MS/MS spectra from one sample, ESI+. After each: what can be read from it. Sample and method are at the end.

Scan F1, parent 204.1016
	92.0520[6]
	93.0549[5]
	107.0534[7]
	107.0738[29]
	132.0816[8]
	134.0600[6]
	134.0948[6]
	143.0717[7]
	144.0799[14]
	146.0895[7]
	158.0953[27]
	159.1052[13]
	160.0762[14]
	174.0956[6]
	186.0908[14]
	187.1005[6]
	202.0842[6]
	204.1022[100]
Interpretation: Losses from the precursor: H2O to 186.0908, CH2O2 to 158.0953, C2H4O2 to 144.0799. Fragments with one fitting formula: 132.0816 C9H10N+. RT = 0.4 min

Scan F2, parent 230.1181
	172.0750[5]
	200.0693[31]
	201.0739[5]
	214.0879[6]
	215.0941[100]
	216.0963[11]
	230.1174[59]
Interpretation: Ion formula probably C14H16NO2+. This ion alone may not settle the call. Confidence 0.76. RT = 0.8 min

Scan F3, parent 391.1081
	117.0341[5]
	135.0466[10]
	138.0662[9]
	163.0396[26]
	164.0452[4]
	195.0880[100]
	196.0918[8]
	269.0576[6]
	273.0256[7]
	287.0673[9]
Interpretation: Fragments with one fitting formula: 138.0662 C6H8N3O+. Tentative formulas, best first: C17H19N4O5S+ (93% of fragment height). RT = 2.1 min

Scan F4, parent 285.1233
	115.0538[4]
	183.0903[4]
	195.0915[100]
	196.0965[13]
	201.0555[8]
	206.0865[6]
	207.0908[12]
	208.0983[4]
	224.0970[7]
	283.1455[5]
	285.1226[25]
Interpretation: Likely formula C16H16N2O3 ([M+H]+, ion C16H17N2O3+). Confidence 0.90. RT = 3.5 min.
Candidates for C16H16N2O3 [M+H]+, with the chance of each: 5-(9H-pyrido[3,4-b]indol-1-yl)pent-4-ene-1,2,3-triol, OCC(O)C(O)C=Cc1nccc2c1[nH]c1ccccc12, p=0.34; 4-benzo[g]quinoxalin-3-ylbutane-1,2,3-triol, OCC(O)C(O)Cc1cnc2cc3ccccc3cc2n1, p=0.20; none of these, p=0.46

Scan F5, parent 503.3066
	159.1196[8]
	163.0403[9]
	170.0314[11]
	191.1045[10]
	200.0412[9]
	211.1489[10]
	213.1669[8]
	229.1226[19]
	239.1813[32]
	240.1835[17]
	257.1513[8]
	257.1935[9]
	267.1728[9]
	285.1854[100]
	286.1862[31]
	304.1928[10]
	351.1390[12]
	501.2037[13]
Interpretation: Ion formula C22H47O12+; adduct and structure open. This scan alone may not settle the call. Some main peaks are unassigned, so the spectrum may be mixed. RT = 3.7 min

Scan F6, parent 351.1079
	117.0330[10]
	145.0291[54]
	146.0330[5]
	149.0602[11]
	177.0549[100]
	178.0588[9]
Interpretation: Ion formula C17H19O8+; adduct and structure open. Class: Cinnamic acids and derivatives. Confidence 1.00. RT = 3.9 min.
Candidates, with the chance of each: 3-O-Feruloylquinic acid, COc1cc(C=CC(=O)OC2CC(O)(C(=O)O)CC(O)C2O)ccc1O as [M+H-H2O]+, p=0.30; 3-Feruloyl-1,5-quinolactone, COc1cc(C=CC(=O)OC2CC3(O)CC(OC3=O)C2O)ccc1O as [M+H]+, p=0.10; 4-Feruloyl-1,5-quinolactone, COc1cc(C=CC(=O)OC2C(O)CC3(O)CC2OC3=O)ccc1O as [M+H]+, p=0.08; 4-Feruloylquinic acid, COc1cc(C=CC(=O)OC2C(O)CC(O)(C(=O)O)CC2O)ccc1O as [M+H-H2O]+, p=0.07; COc1cc(C=CC(=O)OC2CC(C(=O)O)=CC(O)C2O)ccc1O as [M+H]+, p=0.04; none of these, p=0.41

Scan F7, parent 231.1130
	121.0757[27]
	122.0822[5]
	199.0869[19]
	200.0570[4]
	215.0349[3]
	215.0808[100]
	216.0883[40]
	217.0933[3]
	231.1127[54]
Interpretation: Losses from the precursor: CH4O to 199.0869. Likely formula C13H14N2O2 ([M+H]+, ion C13H15N2O2+). RT = 4.0 min

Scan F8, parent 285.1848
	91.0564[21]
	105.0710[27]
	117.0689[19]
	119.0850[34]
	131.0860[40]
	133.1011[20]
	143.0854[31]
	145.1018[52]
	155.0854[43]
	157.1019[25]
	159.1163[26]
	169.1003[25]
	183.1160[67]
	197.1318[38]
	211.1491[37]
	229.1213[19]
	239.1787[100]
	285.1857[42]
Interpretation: Losses from the precursor: CH2O2 to 239.1787, C4H8 to 229.1213. Ion formula C19H25O2+; adduct and structure open. Confidence 1.00. RT = 4.2 min

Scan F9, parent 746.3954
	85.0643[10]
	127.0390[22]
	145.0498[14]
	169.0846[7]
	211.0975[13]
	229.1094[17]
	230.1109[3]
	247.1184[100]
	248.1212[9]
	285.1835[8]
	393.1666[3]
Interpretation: Fragments with one fitting formula: 145.0498 C6H9O4+, 127.0390 C6H7O3+. RT = 4.6 min

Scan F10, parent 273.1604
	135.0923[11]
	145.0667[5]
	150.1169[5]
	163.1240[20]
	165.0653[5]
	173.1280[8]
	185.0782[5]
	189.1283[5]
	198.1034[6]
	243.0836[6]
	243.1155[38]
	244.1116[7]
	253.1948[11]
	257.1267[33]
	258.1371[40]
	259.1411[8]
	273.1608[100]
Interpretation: Ion formula probably C16H21N2O2+. RT = 5.0 min

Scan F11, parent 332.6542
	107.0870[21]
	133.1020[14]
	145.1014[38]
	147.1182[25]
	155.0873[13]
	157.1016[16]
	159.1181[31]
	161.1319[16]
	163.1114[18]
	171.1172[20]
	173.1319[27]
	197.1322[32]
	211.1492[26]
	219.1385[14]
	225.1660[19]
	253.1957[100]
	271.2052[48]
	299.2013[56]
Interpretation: No annotation. RT = 5.1 min

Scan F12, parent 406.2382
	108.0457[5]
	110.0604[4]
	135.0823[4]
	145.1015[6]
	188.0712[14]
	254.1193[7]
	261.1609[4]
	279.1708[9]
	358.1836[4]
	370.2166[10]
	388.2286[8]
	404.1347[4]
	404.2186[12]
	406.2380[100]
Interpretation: Losses from the precursor: H2O to 388.2286, 2 H2O to 370.2166. Ion formula probably C26H32NO3+. RT = 5.4 min

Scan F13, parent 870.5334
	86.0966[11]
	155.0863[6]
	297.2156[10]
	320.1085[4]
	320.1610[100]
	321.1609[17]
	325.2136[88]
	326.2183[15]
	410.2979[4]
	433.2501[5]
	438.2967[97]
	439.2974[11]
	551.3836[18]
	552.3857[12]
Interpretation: Ion formula probably C45H72N7O10+. Confidence 0.64. RT = 6.8 min

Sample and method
Source given for the study: food metagenome
MS platform: maXis
Material: food
Extract: ethanol-water
Method: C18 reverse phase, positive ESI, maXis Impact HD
Project: GFOP - Food - Plate1-26;28
